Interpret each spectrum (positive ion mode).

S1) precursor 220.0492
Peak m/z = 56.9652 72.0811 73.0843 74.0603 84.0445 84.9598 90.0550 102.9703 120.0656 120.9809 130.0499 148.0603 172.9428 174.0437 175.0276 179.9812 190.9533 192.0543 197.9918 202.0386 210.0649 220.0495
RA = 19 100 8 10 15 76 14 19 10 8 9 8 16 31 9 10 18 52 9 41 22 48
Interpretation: Losses from the precursor: H2O to 202.0386, CO to 192.0543, CH2O2 to 174.0437. Fragments with one fitting formula: 130.0499 C5H8NO3+, 90.0550 C3H8NO2+, 84.0445 C4H6NO+, 74.0603 C3H8NO+, 72.0811 C4H10N+. Retention 0.3 min.

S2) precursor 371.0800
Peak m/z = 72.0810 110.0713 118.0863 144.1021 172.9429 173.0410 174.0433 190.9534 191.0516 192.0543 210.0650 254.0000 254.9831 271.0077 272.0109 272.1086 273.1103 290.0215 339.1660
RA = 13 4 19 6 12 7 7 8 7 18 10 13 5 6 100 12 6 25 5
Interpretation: Fragments with one fitting formula: 144.1021 C7H14NO2+, 118.0863 C5H12NO2+, 72.0810 C4H10N+. Retention 0.3 min.

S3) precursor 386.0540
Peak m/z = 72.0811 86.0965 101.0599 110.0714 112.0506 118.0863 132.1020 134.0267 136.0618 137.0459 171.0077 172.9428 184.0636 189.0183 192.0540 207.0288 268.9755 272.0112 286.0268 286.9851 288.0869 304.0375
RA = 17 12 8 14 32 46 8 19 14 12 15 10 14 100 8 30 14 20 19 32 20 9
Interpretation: Fragments with one fitting formula: 132.1020 C6H14NO2+, 118.0863 C5H12NO2+, 112.0506 C4H6N3O+, 101.0599 C5H9O2+, 86.0965 C5H12N+, 72.0811 C4H10N+. Retention 0.3 min.

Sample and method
Source given for the study: environmental samples
Acquired on: Q Exactive
Preparation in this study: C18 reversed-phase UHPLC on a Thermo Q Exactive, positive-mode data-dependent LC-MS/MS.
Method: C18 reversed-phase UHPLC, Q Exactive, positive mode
Title: EMP 500 Metabolomics
Keywords: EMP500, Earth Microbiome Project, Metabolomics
